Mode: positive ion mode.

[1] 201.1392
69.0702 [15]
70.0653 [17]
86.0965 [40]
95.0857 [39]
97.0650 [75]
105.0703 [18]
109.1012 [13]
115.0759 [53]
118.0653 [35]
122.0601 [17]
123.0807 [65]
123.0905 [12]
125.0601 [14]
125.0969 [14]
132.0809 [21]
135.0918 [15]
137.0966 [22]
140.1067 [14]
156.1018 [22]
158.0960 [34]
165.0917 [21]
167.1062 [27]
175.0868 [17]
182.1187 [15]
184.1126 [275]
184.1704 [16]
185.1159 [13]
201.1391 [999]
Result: Ion formula probably C13H17N2+. This scan alone may not settle the call. It comes off at 2.4 min.
Peaks: m/z 201.1391 precursor; m/z 184.1126 C13H14N+ loss of NH3; m/z 158.0960 C11H12N+ loss of C2H5N; m/z 135.0918 C8H11N2+ loss of C5H6; m/z 132.0809 C9H10N+ loss of C4H7N; m/z 118.0653 C8H8N+ loss of C5H9N; m/z 109.1012 C8H13+ loss of C5H4N2; m/z 105.0703 C8H9+ loss of C5H8N2; m/z 95.0857 C7H11+; m/z 86.0965 C5H12N+; m/z 70.0653 C4H8N+; m/z 69.0702 C5H9+

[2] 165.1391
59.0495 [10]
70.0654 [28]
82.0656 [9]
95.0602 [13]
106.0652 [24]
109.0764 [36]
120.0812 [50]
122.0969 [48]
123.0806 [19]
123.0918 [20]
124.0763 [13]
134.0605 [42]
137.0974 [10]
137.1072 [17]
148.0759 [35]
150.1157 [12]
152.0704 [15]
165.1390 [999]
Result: Ion formula probably C10H17N2+. It comes off at 2.4 min.
Chance of each structure for C10H16N2 [M+H]+: C1=C(C2=NCCCC2)CCCN1 11%; none of these 89%
Peaks: m/z 165.1390 precursor; m/z 150.1157 C9H14N2+•; m/z 137.1072 C8H13N2+ loss of C2H4; m/z 123.0918 C7H11N2+ loss of C3H6; m/z 122.0969 C8H12N+ loss of C2H5N; m/z 120.0812 C8H10N+ loss of C2H7N; m/z 109.0764 C6H9N2+ loss of C4H8; m/z 106.0652 C7H8N+ loss of C3H9N; m/z 95.0602 C5H7N2+ loss of C5H10; m/z 82.0656 C5H8N+ loss of C5H9N; m/z 70.0654 C4H8N+ loss of C6H9N

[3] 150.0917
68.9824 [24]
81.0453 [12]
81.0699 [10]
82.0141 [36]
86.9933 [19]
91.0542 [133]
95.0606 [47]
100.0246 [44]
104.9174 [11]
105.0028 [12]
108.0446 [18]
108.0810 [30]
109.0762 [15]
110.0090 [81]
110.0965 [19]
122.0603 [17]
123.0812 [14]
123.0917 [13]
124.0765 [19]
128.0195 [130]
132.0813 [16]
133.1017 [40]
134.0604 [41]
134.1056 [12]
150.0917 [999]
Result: Ion formula probably C9H12NO+. It comes off at 2.4 min.

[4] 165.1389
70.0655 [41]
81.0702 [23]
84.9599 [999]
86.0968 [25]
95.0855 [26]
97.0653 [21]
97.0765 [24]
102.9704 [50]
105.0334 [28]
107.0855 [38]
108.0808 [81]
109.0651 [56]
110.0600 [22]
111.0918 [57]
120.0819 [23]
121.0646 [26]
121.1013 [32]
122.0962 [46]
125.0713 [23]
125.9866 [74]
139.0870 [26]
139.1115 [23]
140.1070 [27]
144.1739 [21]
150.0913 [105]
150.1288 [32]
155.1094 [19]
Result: Ion formula probably C10H17N2+. This scan alone may not settle the call. Much of the strong signal is not assigned to this ion. It comes off at 2.4 min.

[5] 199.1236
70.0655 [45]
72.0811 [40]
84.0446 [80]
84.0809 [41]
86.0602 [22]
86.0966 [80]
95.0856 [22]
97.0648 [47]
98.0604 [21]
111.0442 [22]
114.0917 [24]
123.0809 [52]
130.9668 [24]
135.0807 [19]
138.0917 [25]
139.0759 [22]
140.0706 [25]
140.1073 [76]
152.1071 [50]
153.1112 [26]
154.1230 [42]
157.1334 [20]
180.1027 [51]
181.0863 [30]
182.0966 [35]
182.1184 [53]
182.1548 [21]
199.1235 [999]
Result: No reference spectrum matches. No formula scored well. Precursor loses NH3 to 182.0966. By mass alone: 95.0856 C7H11+. It comes off at 2.4 min.

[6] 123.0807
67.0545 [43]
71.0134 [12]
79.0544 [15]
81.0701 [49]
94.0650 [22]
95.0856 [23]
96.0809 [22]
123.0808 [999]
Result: Likely formula C8H10O ([M+H]+, ion C8H11O+). It comes off at 2.5 min.
Chance of each structure for C8H10O [M+H]+: 2-Phenylethanol, OCCc1ccccc1 14%; 2-Methylbenzyl alcohol, Cc1ccccc1CO 4%; 2,6-Xylenol, Cc1cccc(C)c1O 4%; 1-Phenylethanol, CC(O)c1ccccc1 3%; none of these 75%
Peaks: m/z 123.0808 precursor; m/z 95.0856 C7H11+ loss of CO; m/z 81.0701 C6H9+ loss of C2H2O; m/z 79.0544 C6H7+ loss of C2H4O; m/z 67.0545 C5H7+ loss of C3H4O

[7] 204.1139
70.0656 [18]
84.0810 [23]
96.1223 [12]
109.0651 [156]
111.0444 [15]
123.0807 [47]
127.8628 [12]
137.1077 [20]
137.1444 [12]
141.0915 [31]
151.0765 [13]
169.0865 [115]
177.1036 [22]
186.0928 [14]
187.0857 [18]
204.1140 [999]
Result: Ion formula probably C11H14N3O+. This scan alone may not settle the call. It comes off at 2.5 min.
Peaks: m/z 204.1140 precursor; m/z 137.1077 C8H13N2+ loss of C3HNO; m/z 123.0807 C8H11O+ loss of C3H3N3; m/z 109.0651 C7H9O+ loss of C4H5N3; m/z 84.0810 C5H10N+; m/z 70.0656 C4H8N+

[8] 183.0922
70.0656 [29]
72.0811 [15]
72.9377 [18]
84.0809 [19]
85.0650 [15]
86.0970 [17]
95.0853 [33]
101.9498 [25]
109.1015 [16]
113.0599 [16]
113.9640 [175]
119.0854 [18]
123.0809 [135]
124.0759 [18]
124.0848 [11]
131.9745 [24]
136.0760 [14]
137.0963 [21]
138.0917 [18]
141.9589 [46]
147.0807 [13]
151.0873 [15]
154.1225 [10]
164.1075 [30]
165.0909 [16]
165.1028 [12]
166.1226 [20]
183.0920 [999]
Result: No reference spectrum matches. No formula scored well. By mass alone: 119.0854 C9H11+, 109.1015 C8H13+, 95.0853 C7H11+. It comes off at 2.5 min.

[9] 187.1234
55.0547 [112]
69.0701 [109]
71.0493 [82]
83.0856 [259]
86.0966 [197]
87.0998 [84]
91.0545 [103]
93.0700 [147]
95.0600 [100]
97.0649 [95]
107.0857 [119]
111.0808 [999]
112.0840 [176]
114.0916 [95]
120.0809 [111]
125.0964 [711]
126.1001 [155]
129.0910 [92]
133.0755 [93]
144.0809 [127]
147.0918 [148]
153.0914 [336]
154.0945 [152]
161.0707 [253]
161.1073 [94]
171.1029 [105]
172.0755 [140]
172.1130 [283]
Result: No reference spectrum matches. No formula scored well. By mass alone: 161.1073 C10H13N2+, 147.0918 C9H11N2+, 144.0809 C10H10N+, 120.0809 C8H10N+, 107.0857 C8H11+, 93.0700 C7H9+, 91.0545 C7H7+, 83.0856 C6H11+, 69.0701 C5H9+, 55.0547 C4H7+. It comes off at 2.5 min.

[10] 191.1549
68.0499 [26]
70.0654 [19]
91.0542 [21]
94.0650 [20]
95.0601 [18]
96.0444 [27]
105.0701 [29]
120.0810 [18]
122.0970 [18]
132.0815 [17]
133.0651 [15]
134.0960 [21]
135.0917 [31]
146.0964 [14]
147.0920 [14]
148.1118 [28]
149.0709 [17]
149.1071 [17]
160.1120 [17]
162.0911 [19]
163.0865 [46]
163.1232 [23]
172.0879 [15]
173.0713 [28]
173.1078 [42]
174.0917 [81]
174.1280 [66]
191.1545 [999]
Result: Ion formula probably C12H19N2+. This scan alone may not settle the call. It comes off at 2.5 min.
Peaks: m/z 191.1545 precursor; m/z 174.1280 C12H16N+ loss of NH3; m/z 163.1232 C10H15N2+ loss of C2H4; m/z 160.1120 C11H14N+ loss of CH5N; m/z 149.1071 C9H13N2+ loss of C3H6; m/z 148.1118 C10H14N+ loss of C2H5N; m/z 147.0920 C9H11N2+ loss of C3H8; m/z 146.0964 C10H12N+ loss of C2H7N; m/z 135.0917 C8H11N2+ loss of C4H8; m/z 134.0960 C9H12N+ loss of C3H7N; m/z 132.0815 C9H10N+ loss of C3H9N; m/z 122.0970 C8H12N+ loss of C4H7N; m/z 120.0810 C8H10N+ loss of C4H9N; m/z 105.0701 C8H9+ loss of C4H10N2; m/z 95.0601 C5H7N2+ loss of C7H12; m/z 94.0650 C6H8N+ loss of C6H11N; m/z 91.0542 C7H7+; m/z 70.0654 C4H8N+; m/z 68.0499 C4H6N+

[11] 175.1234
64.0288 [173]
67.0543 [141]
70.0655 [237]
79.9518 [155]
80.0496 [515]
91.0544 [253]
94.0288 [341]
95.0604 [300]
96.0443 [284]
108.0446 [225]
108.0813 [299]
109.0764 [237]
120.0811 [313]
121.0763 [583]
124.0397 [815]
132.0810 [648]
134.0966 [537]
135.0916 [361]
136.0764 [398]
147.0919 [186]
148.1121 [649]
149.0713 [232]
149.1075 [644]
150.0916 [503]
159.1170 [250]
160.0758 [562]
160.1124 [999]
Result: Ion formula C11H15N2+; adduct and structure open. It comes off at 2.5 min.
Peaks: m/z 149.1075 C9H13N2+ loss of C2H2; m/z 148.1121 C10H14N+ loss of HCN; m/z 147.0919 C9H11N2+ loss of C2H4; m/z 135.0916 C8H11N2+ loss of C3H4; m/z 134.0966 C9H12N+ loss of C2H3N; m/z 132.0810 C9H10N+ loss of C2H5N; m/z 121.0763 C7H9N2+ loss of C4H6; m/z 120.0811 C8H10N+ loss of C3H5N; m/z 109.0764 C6H9N2+ loss of C5H6; m/z 108.0813 C7H10N+ loss of C4H5N; m/z 95.0604 C5H7N2+ loss of C6H8; m/z 91.0544 C7H7+ loss of C4H8N2; m/z 80.0496 C5H6N+ loss of C6H9N; m/z 70.0655 C4H8N+; m/z 67.0543 C5H7+

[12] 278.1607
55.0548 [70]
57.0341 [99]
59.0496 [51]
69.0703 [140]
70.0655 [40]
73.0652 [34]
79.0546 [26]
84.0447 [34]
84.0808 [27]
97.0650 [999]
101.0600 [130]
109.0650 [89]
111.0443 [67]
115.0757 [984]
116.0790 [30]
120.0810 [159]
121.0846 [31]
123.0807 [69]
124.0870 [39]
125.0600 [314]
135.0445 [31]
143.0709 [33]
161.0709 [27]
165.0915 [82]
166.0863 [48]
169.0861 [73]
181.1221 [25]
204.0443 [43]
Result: Likely formula C12H20O6 ([M+NH4]+, ion C12H24NO6+). This scan alone may not settle the call. It comes off at 2.5 min.
Peaks: m/z 169.0861 C9H13O3+; m/z 166.0863 C9H12NO2+; m/z 165.0915 C10H13O2+; m/z 125.0600 C7H9O2+; m/z 123.0807 C8H11O+; m/z 115.0757 C6H11O2+; m/z 111.0443 C6H7O2+; m/z 109.0650 C7H9O+; m/z 101.0600 C5H9O2+; m/z 97.0650 C6H9O+; m/z 69.0703 C5H9+; m/z 59.0496 C3H7O+; m/z 57.0341 C3H5O+; m/z 55.0548 C4H7+

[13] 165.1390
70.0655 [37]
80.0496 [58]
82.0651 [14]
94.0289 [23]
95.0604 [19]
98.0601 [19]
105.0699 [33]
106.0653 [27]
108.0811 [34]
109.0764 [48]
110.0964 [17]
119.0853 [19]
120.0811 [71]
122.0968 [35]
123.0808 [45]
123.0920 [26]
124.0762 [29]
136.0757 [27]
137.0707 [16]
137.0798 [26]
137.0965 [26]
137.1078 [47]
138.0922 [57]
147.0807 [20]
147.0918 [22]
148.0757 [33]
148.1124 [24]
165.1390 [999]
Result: Ion formula probably C10H17N2+. It comes off at 2.5 min.
Peaks: m/z 165.1390 precursor; m/z 148.1124 C10H14N+ loss of NH3; m/z 137.1078 C8H13N2+ loss of C2H4; m/z 123.0920 C7H11N2+ loss of C3H6; m/z 122.0968 C8H12N+ loss of C2H5N; m/z 120.0811 C8H10N+ loss of C2H7N; m/z 119.0853 C9H11+ loss of CH6N2; m/z 110.0964 C7H12N+ loss of C3H5N; m/z 109.0764 C6H9N2+ loss of C4H8; m/z 108.0811 C7H10N+ loss of C3H7N; m/z 106.0653 C7H8N+ loss of C3H9N; m/z 105.0699 C8H9+ loss of C2H8N2; m/z 95.0604 C5H7N2+ loss of C5H10; m/z 82.0651 C5H8N+ loss of C5H9N; m/z 80.0496 C5H6N+ loss of C5H11N; m/z 70.0655 C4H8N+ loss of C6H9N

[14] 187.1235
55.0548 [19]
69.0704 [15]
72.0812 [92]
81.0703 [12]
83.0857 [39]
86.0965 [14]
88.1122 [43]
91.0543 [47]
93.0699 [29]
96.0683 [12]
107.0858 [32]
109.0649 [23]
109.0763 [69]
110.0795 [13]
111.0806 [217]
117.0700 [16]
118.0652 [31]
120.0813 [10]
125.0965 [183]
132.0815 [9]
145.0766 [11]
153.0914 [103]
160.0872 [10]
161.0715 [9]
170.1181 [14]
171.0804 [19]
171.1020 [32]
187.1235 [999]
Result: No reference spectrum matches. No formula scored well. Precursor loses C6H6 to 109.0763. By mass alone: 145.0766 C9H9N2+, 118.0652 C8H8N+, 117.0700 C9H9+, 109.0763 C6H9N2+, 107.0858 C8H11+, 93.0699 C7H9+, 91.0543 C7H7+, 83.0857 C6H11+, 81.0703 C6H9+, 69.0704 C5H9+, 55.0548 C4H7+. Commonly read as 91.0543 (benzyl or tropylium), though other structures fit. It comes off at 2.5 min.

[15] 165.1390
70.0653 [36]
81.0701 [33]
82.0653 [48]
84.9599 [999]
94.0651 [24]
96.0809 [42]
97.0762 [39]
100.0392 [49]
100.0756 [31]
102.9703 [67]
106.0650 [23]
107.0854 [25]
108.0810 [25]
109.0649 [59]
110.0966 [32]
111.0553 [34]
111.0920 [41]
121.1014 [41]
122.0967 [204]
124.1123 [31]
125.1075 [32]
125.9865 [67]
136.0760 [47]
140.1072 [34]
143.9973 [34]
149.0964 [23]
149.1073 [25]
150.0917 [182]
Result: Ion formula probably C10H17N2+. This scan alone may not settle the call. Much of the strong signal is not assigned to this ion. It comes off at 2.5 min.

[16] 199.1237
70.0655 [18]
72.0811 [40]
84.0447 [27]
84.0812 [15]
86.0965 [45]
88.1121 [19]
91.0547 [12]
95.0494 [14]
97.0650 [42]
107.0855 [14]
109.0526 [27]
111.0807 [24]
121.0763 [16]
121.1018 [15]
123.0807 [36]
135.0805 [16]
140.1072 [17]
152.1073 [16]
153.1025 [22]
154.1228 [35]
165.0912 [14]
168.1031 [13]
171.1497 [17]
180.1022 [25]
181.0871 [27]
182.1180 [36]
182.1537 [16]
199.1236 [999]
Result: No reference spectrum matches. No formula scored well. Precursor loses C6H6 to 121.0763. By mass alone: 121.1018 C9H13+, 121.0763 C7H9N2+, 107.0855 C8H11+, 91.0547 C7H7+. Commonly read as 91.0547 (benzyl or tropylium), though other structures fit. It comes off at 2.5 min.

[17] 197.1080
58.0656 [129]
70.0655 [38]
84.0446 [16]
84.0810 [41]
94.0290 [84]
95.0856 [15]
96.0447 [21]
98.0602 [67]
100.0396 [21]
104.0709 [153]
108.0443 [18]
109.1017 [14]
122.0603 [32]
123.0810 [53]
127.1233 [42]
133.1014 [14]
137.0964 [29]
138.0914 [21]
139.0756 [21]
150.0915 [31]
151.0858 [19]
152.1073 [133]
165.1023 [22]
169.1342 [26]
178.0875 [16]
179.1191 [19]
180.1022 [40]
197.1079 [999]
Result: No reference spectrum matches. No formula scored well. By mass alone: 133.1014 C10H13+, 109.1017 C8H13+, 104.0709 C4H10NO2+, 95.0856 C7H11+, 58.0656 C3H8N+. It comes off at 2.5 min.

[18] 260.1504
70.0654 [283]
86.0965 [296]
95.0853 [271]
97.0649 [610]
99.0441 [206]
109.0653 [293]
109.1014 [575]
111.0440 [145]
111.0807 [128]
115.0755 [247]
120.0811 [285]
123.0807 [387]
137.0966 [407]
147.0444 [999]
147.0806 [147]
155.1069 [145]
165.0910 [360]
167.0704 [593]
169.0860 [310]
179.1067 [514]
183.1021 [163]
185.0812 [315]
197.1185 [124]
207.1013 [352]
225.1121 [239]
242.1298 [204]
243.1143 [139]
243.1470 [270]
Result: Ion formula probably C12H22NO5+. It comes off at 2.5 min.
Peaks: m/z 225.1121 C12H17O4+ loss of H2O + NH3; m/z 207.1013 C12H15O3+ loss of 2 H2O + NH3; m/z 197.1185 C11H17O3+ loss of CH5NO2; m/z 185.0812 C9H13O4+ loss of C3H9NO; m/z 183.1021 C10H15O3+ loss of C2H7NO2; m/z 179.1067 C11H15O2+ loss of CH7NO3; m/z 169.0860 C9H13O3+ loss of C3H9NO2; m/z 167.0704 C9H11O3+ loss of C3H11NO2; m/z 165.0910 C10H13O2+ loss of C2H9NO3; m/z 155.1069 C9H15O2+; m/z 147.0806 C10H11O+; m/z 147.0444 C9H7O2+; m/z 137.0966 C9H13O+; m/z 123.0807 C8H11O+; m/z 115.0755 C6H11O2+; m/z 111.0807 C7H11O+; m/z 111.0440 C6H7O2+; m/z 109.1014 C8H13+; m/z 109.0653 C7H9O+; m/z 99.0441 C5H7O2+; m/z 97.0649 C6H9O+; m/z 95.0853 C7H11+

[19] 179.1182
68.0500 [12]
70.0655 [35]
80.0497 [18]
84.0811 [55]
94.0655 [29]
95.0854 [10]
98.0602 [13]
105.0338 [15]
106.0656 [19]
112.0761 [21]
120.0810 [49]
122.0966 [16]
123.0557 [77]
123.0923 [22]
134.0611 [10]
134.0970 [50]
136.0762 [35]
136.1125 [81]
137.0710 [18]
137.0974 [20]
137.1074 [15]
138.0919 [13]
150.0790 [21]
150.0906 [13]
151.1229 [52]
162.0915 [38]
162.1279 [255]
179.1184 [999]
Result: Ion formula C10H15N2O+; adduct and structure open. It comes off at 2.6 min.
Peaks: m/z 179.1184 precursor; m/z 162.0915 C10H12NO+ loss of NH3; m/z 151.1229 C9H15N2+ loss of CO; m/z 138.0919 C8H12NO+ loss of C2H3N; m/z 137.1074 C8H13N2+ loss of C2H2O; m/z 137.0710 C7H9N2O+ loss of C3H6; m/z 136.1125 C9H14N+ loss of HNCO; m/z 136.0762 C8H10NO+ loss of C2H5N; m/z 134.0970 C9H12N+ loss of CH3NO; m/z 134.0611 C8H8NO+ loss of C2H7N; m/z 123.0923 C7H11N2+ loss of C3H4O; m/z 123.0557 C6H7N2O+ loss of C4H8; m/z 122.0966 C8H12N+ loss of C2H3NO; m/z 120.0810 C8H10N+ loss of C2H5NO; m/z 112.0761 C6H10NO+ loss of C4H5N; m/z 106.0656 C7H8N+ loss of C3H7NO; m/z 105.0338 C7H5O+ loss of C3H10N2; m/z 98.0602 C5H8NO+ loss of C5H7N; m/z 94.0655 C6H8N+ loss of C4H7NO; m/z 84.0811 C5H10N+ loss of C5H5NO; m/z 80.0497 C5H6N+ loss of C5H9NO; m/z 70.0655 C4H8N+; m/z 68.0500 C4H6N+

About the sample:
Species: Homo sapiens
Instrument: Q Exactive
Preparation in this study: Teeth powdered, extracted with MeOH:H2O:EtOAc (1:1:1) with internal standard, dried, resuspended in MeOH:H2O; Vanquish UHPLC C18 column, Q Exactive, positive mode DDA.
Material: tooth crown (enamel and dentin)
Treatment: hydrogen peroxide bleaching
Method: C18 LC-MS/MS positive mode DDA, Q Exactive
Data set: phase 3 300 human teeth samples
Tags: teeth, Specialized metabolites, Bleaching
